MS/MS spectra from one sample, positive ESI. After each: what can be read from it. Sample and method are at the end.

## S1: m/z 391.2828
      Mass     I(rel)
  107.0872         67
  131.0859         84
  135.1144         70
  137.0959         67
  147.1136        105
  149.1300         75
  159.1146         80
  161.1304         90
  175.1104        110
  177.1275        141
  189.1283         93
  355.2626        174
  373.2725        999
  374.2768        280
Tentatively CC(CCC(=O)O)C1CCC2C3CC(=O)C4CC(O)CCC4(C)C3CCC12C or a related isomer (C24H38O4, [M+H]+). Class: Steroids and steroid derivatives. This scan alone may not settle the call. RT = 462 s.
Peak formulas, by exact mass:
- 373.2725 = C24H37O3+ (H2O lost)
- 355.2626 = C24H35O2+ (2 H2O lost)
- 177.1275 = C12H17O+
- 175.1104 = C12H15O+
- 137.0959 = C9H13O+
- 131.0859 = C10H11+
Possible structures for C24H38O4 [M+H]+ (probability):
- CC(CCC(=O)O)C1CCC2C3CC(=O)C4CC(O)CCC4(C)C3CCC12C, p=43%
- 3a,7k-chenodeoxy-cholic-acid, CC(CCC(=O)O)C1CCC2C3C(=O)CC4CC(O)CCC4(C)C3CCC12C, p=9%
- 3beta-Hydroxy-11-oxo-5beta-cholan-24-oic Acid, CC(CCC(=O)O)C1CCC2C3CCC4CC(O)CCC4(C)C3C(=O)CC12C, p=7%
- CC(CCC(=O)O)C1CCC2C3CCC4CC(O)C(=O)CC4(C)C3CCC12C, p=3%
- none of these, p=38%

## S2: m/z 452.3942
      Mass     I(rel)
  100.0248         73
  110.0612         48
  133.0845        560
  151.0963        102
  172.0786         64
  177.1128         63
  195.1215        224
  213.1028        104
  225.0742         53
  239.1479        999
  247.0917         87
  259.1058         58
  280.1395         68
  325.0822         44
Likely formula C24H50O6 ([M+NH4]+, ion C24H54NO6+). RT = 589 s.
Peak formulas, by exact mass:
- 239.1479 = C10H23O6+
- 195.1215 = C8H19O5+
- 151.0963 = C6H15O4+
Possible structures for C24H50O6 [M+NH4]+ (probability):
- CCCCCCCCCCCCCCOCCOCCOCCOCCOCCO, p=13%
- CCCCCCCCCCCCC(C)OCCOCCOCCOCCOCCO (in silico), p=9%
- none of these, p=78%

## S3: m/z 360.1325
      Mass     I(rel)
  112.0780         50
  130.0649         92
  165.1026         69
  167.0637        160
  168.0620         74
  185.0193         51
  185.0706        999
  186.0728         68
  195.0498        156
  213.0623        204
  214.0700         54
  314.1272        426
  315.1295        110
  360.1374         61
Tentatively O=C(NC(Cc1ccccc1)C(=O)O)c1nccc2c1[nH]c1ccccc12 (C21H17N3O3, [M+H]+). This scan alone may not settle the call. RT = 566 s.
Peak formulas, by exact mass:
- 314.1272 = C20H16N3O+ (CH2O2 lost)
- 185.0706 = C11H9N2O+ (C10H9NO2 lost)
- 130.0649 = C9H8N+
Possible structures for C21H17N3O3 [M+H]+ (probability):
- O=C(NC(Cc1ccccc1)C(=O)O)c1nccc2c1[nH]c1ccccc12, p=69%
- none of these, p=31%

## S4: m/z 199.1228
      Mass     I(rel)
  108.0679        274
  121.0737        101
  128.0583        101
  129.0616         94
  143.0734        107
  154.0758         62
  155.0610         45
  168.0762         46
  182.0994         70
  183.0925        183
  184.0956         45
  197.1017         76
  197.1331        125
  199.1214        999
Likely formula C13H14N2 ([M+H]+, ion C13H15N2+). RT = 433 s

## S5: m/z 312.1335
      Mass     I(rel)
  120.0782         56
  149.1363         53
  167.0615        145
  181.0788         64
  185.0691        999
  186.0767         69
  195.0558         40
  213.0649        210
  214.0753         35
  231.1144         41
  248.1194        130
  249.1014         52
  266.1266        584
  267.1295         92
The ion is C17H18N3O3+. This scan alone may not settle the call. RT = 520 s

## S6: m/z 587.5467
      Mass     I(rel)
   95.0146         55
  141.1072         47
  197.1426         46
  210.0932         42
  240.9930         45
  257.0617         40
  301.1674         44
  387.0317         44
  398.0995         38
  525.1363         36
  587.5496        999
The ion is C36H72N2NaO2+. Another ion of the same compound would help confirm this. RT = 600 s

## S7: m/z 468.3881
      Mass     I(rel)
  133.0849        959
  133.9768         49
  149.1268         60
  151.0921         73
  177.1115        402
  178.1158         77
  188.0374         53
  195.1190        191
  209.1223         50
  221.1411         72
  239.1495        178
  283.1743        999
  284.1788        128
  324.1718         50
Ion formula probably C24H54NO7+. This scan alone may not settle the call. RT = 547 s.
Peak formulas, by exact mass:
- 283.1743 = C12H27O7+ (C12H27N lost)
Possible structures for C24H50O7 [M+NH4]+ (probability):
- Hexaethylene glycol monododecyl ether, CCCCCCCCCCCCOCCOCCOCCOCCOCCOCCO, p=24%
- CC(C)CC(C)CC(CC(C)C)OCCOCCOCCOCCOCCOCCO, p=3%
- CC(C)CC(C)CC(OCCOCCOCCOCCOCCOCCO)C(C)(C)C, p=3%
- none of these, p=70%

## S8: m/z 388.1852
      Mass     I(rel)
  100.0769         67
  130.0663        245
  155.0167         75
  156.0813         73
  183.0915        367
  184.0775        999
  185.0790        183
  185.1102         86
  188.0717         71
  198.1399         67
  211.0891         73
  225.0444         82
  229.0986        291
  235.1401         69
Ion formula probably C20H26N3O5+. This scan alone may not settle the call. RT = 503 s

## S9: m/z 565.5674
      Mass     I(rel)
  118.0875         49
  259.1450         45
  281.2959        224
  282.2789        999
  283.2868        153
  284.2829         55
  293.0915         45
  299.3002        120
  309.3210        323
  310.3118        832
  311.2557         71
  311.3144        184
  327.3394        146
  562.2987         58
The ion is C36H73N2O2+. This scan alone may not settle the call. RT = 582 s

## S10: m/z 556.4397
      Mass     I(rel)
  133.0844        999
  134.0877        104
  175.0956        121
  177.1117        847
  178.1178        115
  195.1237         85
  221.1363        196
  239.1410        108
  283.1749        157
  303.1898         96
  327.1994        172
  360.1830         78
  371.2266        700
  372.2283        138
Tentatively Octaethylene glycol monododecyl ether, CCCCCCCCCCCCOCCOCCOCCOCCOCCOCCOCCOCCO or a related isomer (C28H58O9, [M+NH4]+). RT = 544 s.
Peak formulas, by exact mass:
- 371.2266 = C16H35O9+ (C12H27N lost)
- 327.1994 = C14H31O8+
- 283.1749 = C12H27O7+
- 239.1410 = C17H19O+
- 221.1363 = C10H21O5+
- 177.1117 = C8H17O4+
- 175.0956 = C8H15O4+
- 133.0844 = C6H13O3+
Possible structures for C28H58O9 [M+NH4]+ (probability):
- Octaethylene glycol monododecyl ether, CCCCCCCCCCCCOCCOCCOCCOCCOCCOCCOCCOCCO, p=64%
- none of these, p=36%

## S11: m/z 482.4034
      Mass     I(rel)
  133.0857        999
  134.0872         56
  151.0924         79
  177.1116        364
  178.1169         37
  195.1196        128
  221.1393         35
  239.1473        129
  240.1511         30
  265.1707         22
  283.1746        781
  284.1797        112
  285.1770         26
Likely formula C25H52O7 ([M+NH4]+, ion C25H56NO7+). RT = 568 s.
Peak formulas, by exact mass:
- 283.1746 = C12H27O7+ (C13H29N lost)
- 239.1473 = C10H23O6+
Possible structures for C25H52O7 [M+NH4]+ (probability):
- CCCCCCCCCCCCCOCCOCCOCCOCCOCCOCCO, p=24%
- CCCCCCCCCCCC(C)OCCOCCOCCOCCOCCOCCO (in silico), p=8%
- none of these, p=68%

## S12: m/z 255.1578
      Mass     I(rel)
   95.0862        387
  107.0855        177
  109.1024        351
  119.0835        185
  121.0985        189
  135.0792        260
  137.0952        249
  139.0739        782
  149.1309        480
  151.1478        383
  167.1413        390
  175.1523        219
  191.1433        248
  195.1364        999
Ion formula probably C14H23O4+. This scan alone may not settle the call. RT = 429 s.
Peak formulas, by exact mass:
- 195.1364 = C12H19O2+ (C2H4O2 lost)
- 151.1478 = C11H19+ (C3H4O4 lost)
- 149.1309 = C11H17+ (C3H6O4 lost)
- 139.0739 = C8H11O2+ (C6H12O2 lost)
- 137.0952 = C9H13O+ (C5H10O3 lost)
- 135.0792 = C9H11O+ (C5H12O3 lost)
- 107.0855 = C8H11+ (C6H12O4 lost)

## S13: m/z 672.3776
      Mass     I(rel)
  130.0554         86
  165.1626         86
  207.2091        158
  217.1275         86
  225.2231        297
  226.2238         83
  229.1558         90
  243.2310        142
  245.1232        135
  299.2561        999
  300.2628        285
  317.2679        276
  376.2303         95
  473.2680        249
Ion formula probably C30H58NO15+. Another ion of the same compound would help confirm this. RT = 500 s.
Peak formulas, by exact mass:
- 376.2303 = C18H34NO7+
- 317.2679 = C18H37O4+
- 299.2561 = C18H35O3+
- 243.2310 = C15H31O2+
- 207.2091 = C15H27+
- 165.1626 = C12H21+

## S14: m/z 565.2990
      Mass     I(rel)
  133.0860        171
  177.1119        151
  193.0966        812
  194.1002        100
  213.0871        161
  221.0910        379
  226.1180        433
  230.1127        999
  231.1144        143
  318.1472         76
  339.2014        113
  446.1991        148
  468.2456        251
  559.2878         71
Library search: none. Formula: undetermined. By mass alone: 133.0860 C6H13O3+. Possible markers: 133.0860 (polyethylene glycol unit). RT = 429 s

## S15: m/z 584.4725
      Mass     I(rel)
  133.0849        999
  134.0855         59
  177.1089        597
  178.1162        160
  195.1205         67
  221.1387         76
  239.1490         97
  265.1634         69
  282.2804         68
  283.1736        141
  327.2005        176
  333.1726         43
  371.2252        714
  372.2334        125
Ion formula probably C30H66NO9+. This scan alone may not settle the call. RT = 587 s.
Peak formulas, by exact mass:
- 371.2252 = C16H35O9+
- 327.2005 = C14H31O8+
- 283.1736 = C12H27O7+
- 265.1634 = C12H25O6+
- 239.1490 = C10H23O6+
- 133.0849 = C6H13O3+
Possible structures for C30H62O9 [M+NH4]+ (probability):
- CCCCCCCCCCCCCCOCCOCCOCCOCCOCCOCCOCCOCCO, p=27%
- none of these, p=73%

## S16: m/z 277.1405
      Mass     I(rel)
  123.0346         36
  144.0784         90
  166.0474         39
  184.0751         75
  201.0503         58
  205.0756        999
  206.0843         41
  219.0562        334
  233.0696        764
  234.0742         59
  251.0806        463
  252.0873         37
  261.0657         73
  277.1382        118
The ion is C14H22NaO4+. Another ion of the same compound would help confirm this. Much of the strong signal is not assigned to this ion. RT = 429 s

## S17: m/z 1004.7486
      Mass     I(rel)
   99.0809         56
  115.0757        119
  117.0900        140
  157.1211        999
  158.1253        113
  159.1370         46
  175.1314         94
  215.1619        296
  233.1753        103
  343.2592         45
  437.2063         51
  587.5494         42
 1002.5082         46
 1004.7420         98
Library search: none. Formula: undetermined. By mass alone: 115.0757 C6H11O2+, 99.0809 C6H11O+. RT = 597 s

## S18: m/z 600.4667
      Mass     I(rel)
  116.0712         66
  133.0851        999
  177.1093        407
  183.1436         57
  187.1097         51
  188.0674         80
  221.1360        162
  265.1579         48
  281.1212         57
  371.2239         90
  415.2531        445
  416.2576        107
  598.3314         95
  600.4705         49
Tentatively Polidocanol, CCCCCCCCCCCCOCCOCCOCCOCCOCCOCCOCCOCCOCCO or a related isomer (C30H62O10, [M+NH4]+). RT = 542 s.
Peak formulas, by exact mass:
- 600.4705 = C30H66NO10+ (precursor)
- 415.2531 = C18H39O10+ (C12H27N lost)
- 281.1212 = C11H21O8+
- 265.1579 = C19H21O+
- 133.0851 = C6H13O3+
Possible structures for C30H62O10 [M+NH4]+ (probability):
- Polidocanol, CCCCCCCCCCCCOCCOCCOCCOCCOCCOCCOCCOCCOCCO, p=58%
- none of these, p=42%

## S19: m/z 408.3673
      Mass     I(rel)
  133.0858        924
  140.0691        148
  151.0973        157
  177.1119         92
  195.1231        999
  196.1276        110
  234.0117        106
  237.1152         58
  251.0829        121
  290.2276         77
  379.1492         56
Ion formula probably C22H50NO5+. This scan alone may not settle the call. RT = 590 s

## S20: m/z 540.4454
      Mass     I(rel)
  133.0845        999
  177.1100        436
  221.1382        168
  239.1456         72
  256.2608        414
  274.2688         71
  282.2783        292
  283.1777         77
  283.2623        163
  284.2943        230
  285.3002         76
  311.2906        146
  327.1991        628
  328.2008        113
Ion formula probably C28H62NO8+. RT = 587 s.
Peak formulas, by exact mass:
- 327.1991 = C14H31O8+
- 284.2943 = C18H38NO+
- 283.2623 = C18H35O2+
- 282.2783 = C18H36NO+

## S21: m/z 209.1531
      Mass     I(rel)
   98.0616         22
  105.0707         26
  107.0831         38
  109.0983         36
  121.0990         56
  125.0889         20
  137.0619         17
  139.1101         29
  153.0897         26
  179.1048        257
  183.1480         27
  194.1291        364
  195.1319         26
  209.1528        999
Likely formula C13H20O2 ([M+H]+, ion C13H21O2+). This scan alone may not settle the call. RT = 478 s.
Peak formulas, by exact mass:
- 209.1528 = C13H21O2+ (precursor)
- 194.1291 = C12H18O2+•
- 153.0897 = C9H13O2+ (C4H8 lost)

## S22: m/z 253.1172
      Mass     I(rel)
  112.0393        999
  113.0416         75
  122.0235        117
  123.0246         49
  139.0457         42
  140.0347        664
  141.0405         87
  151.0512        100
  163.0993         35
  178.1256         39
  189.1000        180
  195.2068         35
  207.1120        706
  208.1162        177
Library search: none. Formula: undetermined. Mass differences fit CH2O2 to 207.1120. By mass alone: 112.0393 C5H6NO2+. RT = 472 s

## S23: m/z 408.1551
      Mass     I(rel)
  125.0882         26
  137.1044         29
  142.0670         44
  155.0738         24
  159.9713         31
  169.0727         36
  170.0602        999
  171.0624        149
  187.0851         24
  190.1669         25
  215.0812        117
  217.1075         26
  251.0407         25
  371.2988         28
Likely formula C22H21N3O5 ([M+H]+, ion C22H22N3O5+). RT = 497 s.
Peak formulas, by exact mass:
- 215.0812 = C12H11N2O2+ (C10H11NO3 lost)
- 170.0602 = C11H8NO+

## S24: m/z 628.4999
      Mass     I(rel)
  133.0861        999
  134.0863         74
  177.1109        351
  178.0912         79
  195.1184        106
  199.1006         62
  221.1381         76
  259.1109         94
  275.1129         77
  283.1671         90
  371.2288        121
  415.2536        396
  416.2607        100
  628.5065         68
Ion formula probably C32H70NO10+. This scan alone may not settle the call. RT = 585 s.
Peak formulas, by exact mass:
- 415.2536 = C18H39O10+
- 283.1671 = C19H23O2+
- 221.1381 = C10H21O5+
- 177.1109 = C8H17O4+
- 133.0861 = C6H13O3+
Possible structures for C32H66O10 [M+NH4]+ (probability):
- CCCCCCCCCCCCCCOCCOCCOCCOCCOCCOCCOCCOCCOCCO, p=27%
- CC(C)(C)OCCCCCCCCCCCCOCCOCCOCCOCCOCCOCCOCCOCCO, p=3%
- none of these, p=70%

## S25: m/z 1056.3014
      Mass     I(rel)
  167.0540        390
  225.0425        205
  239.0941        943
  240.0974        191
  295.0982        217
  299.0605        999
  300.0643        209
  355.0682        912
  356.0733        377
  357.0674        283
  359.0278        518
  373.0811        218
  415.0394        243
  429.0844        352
Reads as siloxane background ion. RT = 600 s

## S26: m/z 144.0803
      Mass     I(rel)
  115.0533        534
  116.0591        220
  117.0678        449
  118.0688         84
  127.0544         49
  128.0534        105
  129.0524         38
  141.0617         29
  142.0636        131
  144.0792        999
The ion is C10H10N+. This scan alone may not settle the call. RT = 477 s

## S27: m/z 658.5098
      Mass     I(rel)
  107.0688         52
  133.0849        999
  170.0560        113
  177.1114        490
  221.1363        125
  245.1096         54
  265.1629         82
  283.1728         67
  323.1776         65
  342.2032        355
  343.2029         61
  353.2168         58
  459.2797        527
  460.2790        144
Ion formula probably C33H72NO11+. This scan alone may not settle the call. RT = 562 s.
Peak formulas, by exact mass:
- 459.2797 = C20H43O11+ (C13H29N lost)
- 353.2168 = C16H33O8+
- 283.1728 = C12H27O7+
- 265.1629 = C12H25O6+
- 221.1363 = C10H21O5+
- 177.1114 = C8H17O4+
- 170.0560 = C8H10O4+•
- 133.0849 = C6H13O3+
Possible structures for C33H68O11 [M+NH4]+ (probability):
- C13-Alcohol-10-ethoxylate, CCCCCCCCCCCCCOCCOCCOCCOCCOCCOCCOCCOCCOCCOCCO, p=19%
- none of these, p=81%

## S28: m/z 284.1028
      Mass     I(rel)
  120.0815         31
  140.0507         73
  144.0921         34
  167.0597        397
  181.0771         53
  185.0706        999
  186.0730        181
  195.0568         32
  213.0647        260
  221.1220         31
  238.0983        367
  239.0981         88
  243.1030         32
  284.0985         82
Ion formula probably C15H14N3O3+. This scan alone may not settle the call. RT = 490 s.
Peak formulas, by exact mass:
- 284.0985 = C15H14N3O3+ (precursor)
- 213.0647 = C12H9N2O2+ (C3H5NO lost)
- 185.0706 = C11H9N2O+ (C4H5NO2 lost)
- 167.0597 = C11H7N2+ (C4H7NO3 lost)

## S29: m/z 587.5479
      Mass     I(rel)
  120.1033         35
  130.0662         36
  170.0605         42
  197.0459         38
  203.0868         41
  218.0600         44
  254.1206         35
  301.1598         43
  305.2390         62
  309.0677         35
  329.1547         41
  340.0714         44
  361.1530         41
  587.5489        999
The ion is C36H72N2NaO2+. Another ion of the same compound would help confirm this. RT = 559 s

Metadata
Sample origin: Staphylococcus aureus
Instrument: maXis
Preparation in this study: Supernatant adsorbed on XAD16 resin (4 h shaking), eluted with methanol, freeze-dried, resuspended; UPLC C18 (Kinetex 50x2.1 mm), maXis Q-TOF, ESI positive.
Sample metadata: method: C18 reversed phase, ESI positive, maXis Q-TOF; setting: anaerobic culture; medium: BHI liquid medium; material: culture supernatant XAD16 extract; treatment: monoculture; strain: JE2
Dataset: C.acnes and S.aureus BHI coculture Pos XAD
